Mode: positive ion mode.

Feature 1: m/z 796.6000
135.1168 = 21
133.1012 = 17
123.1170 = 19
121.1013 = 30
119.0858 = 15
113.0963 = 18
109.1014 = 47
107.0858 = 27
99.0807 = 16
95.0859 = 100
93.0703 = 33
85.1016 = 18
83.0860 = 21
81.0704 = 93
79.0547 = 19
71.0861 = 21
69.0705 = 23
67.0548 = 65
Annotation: Fragments with one fitting formula: 133.1012 C10H13+, 119.0858 C9H11+, 113.0963 C7H13O+, 109.1014 C8H13+, 107.0858 C8H11+, 99.0807 C6H11O+, 95.0859 C7H11+, 93.0703 C7H9+, 85.1016 C6H13+, 83.0860 C6H11+, 81.0704 C6H9+, 79.0547 C6H7+, 71.0861 C5H11+, 69.0705 C5H9+, 67.0548 C5H7+. Observed at 462 s.

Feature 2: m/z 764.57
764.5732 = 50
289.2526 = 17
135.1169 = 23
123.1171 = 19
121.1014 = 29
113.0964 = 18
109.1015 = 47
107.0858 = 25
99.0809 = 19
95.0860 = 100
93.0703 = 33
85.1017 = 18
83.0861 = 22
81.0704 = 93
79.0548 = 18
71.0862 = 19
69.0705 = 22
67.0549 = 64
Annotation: Ion formula probably C43H80NaO9+. The selected precursor is its M+1 isotope peak. Observed at 479 s.

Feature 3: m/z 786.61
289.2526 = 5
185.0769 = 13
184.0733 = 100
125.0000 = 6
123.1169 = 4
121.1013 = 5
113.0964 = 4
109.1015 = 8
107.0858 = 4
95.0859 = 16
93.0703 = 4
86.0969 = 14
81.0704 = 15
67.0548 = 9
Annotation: Fragments with one fitting formula: 109.1015 C8H13+, 95.0859 C7H11+, 86.0969 C5H12N+, 81.0704 C6H9+, 67.0548 C5H7+. Observed at 474 s.

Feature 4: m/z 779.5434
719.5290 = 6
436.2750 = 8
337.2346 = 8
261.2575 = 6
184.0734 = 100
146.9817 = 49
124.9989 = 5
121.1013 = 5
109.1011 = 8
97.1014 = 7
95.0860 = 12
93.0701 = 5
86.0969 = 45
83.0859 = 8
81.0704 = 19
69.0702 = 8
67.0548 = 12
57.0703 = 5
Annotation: Fragments with one fitting formula: 109.1011 C8H13+, 97.1014 C7H13+, 95.0860 C7H11+, 93.0701 C7H9+, 86.0969 C5H12N+, 83.0859 C6H11+, 81.0704 C6H9+, 69.0702 C5H9+, 67.0548 C5H7+, 57.0703 C4H9+. Observed at 470 s.

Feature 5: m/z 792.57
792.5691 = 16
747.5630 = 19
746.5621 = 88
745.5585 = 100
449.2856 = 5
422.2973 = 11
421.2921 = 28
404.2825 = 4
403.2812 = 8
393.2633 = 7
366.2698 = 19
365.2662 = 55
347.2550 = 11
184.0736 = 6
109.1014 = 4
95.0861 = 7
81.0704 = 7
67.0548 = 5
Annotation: Fragments with one fitting formula: 95.0861 C7H11+, 81.0704 C6H9+. Observed at 473 s.

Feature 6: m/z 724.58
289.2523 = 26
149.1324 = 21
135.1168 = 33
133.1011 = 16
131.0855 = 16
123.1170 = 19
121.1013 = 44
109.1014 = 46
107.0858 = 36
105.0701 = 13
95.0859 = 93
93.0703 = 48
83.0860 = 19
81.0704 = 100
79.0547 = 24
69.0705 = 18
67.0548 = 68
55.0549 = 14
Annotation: Fragments with one fitting formula: 149.1324 C11H17+, 133.1011 C10H13+, 131.0855 C10H11+, 109.1014 C8H13+, 107.0858 C8H11+, 105.0701 C8H9+, 95.0859 C7H11+, 93.0703 C7H9+, 83.0860 C6H11+, 81.0704 C6H9+, 79.0547 C6H7+, 69.0705 C5H9+, 67.0548 C5H7+. Observed at 470 s.

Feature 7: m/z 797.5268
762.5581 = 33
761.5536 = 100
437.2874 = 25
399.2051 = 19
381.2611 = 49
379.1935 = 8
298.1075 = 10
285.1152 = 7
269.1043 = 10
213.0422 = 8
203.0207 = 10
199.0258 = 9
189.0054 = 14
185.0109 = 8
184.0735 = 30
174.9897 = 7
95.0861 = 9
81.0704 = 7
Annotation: Fragments with one fitting formula: 95.0861 C7H11+, 81.0704 C6H9+. Observed at 471 s.

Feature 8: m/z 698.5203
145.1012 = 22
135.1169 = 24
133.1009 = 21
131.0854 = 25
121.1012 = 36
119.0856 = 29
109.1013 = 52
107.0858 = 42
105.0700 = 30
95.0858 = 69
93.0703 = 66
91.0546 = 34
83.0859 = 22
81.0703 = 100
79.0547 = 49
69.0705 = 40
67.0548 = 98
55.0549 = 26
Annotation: Fragments with one fitting formula: 145.1012 C11H13+, 133.1009 C10H13+, 131.0854 C10H11+, 119.0856 C9H11+, 109.1013 C8H13+, 107.0858 C8H11+, 105.0700 C8H9+, 95.0858 C7H11+, 93.0703 C7H9+, 91.0546 C7H7+, 83.0859 C6H11+, 81.0703 C6H9+, 79.0547 C6H7+, 69.0705 C5H9+, 67.0548 C5H7+. Commonly read as 91.0546 (benzyl or tropylium), though other structures fit. Observed at 474 s.

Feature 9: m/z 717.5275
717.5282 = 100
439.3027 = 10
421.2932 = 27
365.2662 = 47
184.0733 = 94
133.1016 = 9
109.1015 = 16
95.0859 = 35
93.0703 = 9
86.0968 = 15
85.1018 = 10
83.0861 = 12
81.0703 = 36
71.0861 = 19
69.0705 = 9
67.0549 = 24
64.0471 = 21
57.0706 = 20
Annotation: Fragments with one fitting formula: 133.1016 C10H13+, 109.1015 C8H13+, 95.0859 C7H11+, 93.0703 C7H9+, 86.0968 C5H12N+, 85.1018 C6H13+, 83.0861 C6H11+, 81.0703 C6H9+, 71.0861 C5H11+, 69.0705 C5H9+, 67.0549 C5H7+. Observed at 475 s.

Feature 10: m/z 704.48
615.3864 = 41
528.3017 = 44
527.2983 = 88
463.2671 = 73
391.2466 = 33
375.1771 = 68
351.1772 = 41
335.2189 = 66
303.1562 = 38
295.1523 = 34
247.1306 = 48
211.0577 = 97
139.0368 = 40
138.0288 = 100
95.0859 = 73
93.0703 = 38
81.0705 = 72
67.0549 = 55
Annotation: Fragments with one fitting formula: 95.0859 C7H11+, 93.0703 C7H9+, 81.0705 C6H9+, 67.0549 C5H7+. Observed at 471 s.

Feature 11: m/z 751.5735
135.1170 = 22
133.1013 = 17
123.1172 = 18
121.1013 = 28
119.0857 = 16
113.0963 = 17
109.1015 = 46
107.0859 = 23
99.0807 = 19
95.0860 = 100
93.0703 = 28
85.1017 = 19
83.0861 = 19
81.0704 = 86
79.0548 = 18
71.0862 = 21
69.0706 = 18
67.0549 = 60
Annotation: Fragments with one fitting formula: 133.1013 C10H13+, 119.0857 C9H11+, 113.0963 C7H13O+, 109.1015 C8H13+, 107.0859 C8H11+, 99.0807 C6H11O+, 95.0860 C7H11+, 93.0703 C7H9+, 85.1017 C6H13+, 83.0861 C6H11+, 81.0704 C6H9+, 79.0548 C6H7+, 69.0706 C5H9+, 67.0549 C5H7+. Observed at 473 s.

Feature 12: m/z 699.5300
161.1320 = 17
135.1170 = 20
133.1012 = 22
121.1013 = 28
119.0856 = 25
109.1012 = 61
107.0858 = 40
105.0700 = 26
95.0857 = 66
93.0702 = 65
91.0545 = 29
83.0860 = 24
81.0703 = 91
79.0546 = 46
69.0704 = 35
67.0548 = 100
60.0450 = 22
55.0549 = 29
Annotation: Fragments with one fitting formula: 133.1012 C10H13+, 119.0856 C9H11+, 109.1012 C8H13+, 107.0858 C8H11+, 105.0700 C8H9+, 95.0857 C7H11+, 93.0702 C7H9+, 91.0545 C7H7+, 83.0860 C6H11+, 81.0703 C6H9+, 79.0546 C6H7+, 69.0704 C5H9+, 67.0548 C5H7+, 60.0450 C2H6NO+. Commonly read as 91.0545 (benzyl or tropylium), though other structures fit. Observed at 472 s.

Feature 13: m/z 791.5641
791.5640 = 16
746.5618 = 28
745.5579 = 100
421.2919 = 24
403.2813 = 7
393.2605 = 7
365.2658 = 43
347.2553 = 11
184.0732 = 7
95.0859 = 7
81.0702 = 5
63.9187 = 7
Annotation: Fragments with one fitting formula: 95.0859 C7H11+, 81.0702 C6H9+. Observed at 472 s.

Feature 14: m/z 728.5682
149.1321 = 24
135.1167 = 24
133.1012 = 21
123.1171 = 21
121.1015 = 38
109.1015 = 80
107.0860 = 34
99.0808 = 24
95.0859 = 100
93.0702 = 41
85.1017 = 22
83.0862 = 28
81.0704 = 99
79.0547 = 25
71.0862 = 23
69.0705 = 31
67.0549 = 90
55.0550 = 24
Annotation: Fragments with one fitting formula: 133.1012 C10H13+, 109.1015 C8H13+, 107.0860 C8H11+, 99.0808 C6H11O+, 95.0859 C7H11+, 93.0702 C7H9+, 85.1017 C6H13+, 83.0862 C6H11+, 81.0704 C6H9+, 79.0547 C6H7+, 69.0705 C5H9+, 67.0549 C5H7+. Observed at 471 s.

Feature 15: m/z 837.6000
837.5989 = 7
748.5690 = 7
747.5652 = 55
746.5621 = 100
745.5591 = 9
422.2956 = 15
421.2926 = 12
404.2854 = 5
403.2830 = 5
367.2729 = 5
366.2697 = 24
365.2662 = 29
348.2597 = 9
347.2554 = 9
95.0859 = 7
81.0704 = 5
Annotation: Fragments with one fitting formula: 95.0859 C7H11+, 81.0704 C6H9+. Observed at 462 s.

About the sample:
Sample origin: Euphorbiaceae
MS platform: Q-Exactive Plus
Preparation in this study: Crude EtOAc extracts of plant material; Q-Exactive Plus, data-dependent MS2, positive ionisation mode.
Method: Q-Exactive Plus, ddMS2, positive mode
Extract: ethyl acetate
Material: plant crude extract
Setting: New Caledonia
Project: New Caledonian Euphorbiaceae part1
Accession: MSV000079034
